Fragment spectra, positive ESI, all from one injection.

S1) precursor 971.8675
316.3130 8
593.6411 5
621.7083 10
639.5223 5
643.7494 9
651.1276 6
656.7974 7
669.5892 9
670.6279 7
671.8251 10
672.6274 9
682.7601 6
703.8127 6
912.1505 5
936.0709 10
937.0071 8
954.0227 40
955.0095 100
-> Ion formula probably C61H115N2O6+. Another ion of the same compound would help confirm this. Some main peaks are unassigned, so the spectrum may be mixed. Elutes at 71.5 min.

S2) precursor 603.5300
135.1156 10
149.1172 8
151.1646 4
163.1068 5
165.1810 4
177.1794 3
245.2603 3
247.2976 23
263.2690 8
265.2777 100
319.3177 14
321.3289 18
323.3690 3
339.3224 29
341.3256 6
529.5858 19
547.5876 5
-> Composition C39H71O4+; not identified further. A better scan would help confirm this. Some main peaks are unassigned, so the spectrum may be mixed. Elutes at 71.5 min.

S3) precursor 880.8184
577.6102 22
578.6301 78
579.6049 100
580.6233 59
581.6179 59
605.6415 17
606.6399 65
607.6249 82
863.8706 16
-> Composition C55H108NO6+; not identified further. The selected precursor is its M+2 isotope peak. Elutes at 71.6 min.

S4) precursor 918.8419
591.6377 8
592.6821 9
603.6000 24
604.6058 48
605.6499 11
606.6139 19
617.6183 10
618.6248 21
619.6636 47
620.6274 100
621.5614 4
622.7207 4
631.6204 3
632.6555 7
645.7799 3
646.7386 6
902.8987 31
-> Ion formula probably C58H112NO6+. Elutes at 71.7 min.

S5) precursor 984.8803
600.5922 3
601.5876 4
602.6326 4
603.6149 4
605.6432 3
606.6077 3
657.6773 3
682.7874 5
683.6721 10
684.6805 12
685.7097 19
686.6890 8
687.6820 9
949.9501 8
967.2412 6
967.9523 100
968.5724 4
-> Ion formula probably C63H116NO6+. The selected precursor is its M+2 isotope peak. Elutes at 71.7 min.

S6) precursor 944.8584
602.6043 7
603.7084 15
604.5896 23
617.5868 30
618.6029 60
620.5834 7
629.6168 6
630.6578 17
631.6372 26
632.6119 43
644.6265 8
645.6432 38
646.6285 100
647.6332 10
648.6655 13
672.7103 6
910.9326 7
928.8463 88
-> Ion formula probably C60H114NO6+. Elutes at 71.8 min.

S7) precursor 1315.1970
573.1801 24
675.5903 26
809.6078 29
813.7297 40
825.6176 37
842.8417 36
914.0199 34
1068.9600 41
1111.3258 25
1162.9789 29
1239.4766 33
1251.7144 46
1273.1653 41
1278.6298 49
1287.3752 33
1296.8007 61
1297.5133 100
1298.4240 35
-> Ion formula probably C90H156NO4+. Another ion of the same compound would help confirm this. Elutes at 71.8 min.

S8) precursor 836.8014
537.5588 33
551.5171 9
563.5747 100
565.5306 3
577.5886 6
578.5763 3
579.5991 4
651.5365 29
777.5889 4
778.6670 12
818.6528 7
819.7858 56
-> Ion formula probably C53H106NO5+. Elutes at 71.9 min.
Annotated peaks: 577.5886 C39H77O2+ | 563.5747 C38H75O2+ | 537.5588 C36H73O2+

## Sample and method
Sample origin: Mus musculus
Instrument: LTQ Orbitrap Velos Pro
Method: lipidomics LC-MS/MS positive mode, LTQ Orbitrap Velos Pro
Material: lung
Time: 7 days
Study: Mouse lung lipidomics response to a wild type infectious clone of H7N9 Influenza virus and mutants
Keywords: omics, lipidomics, H7N9
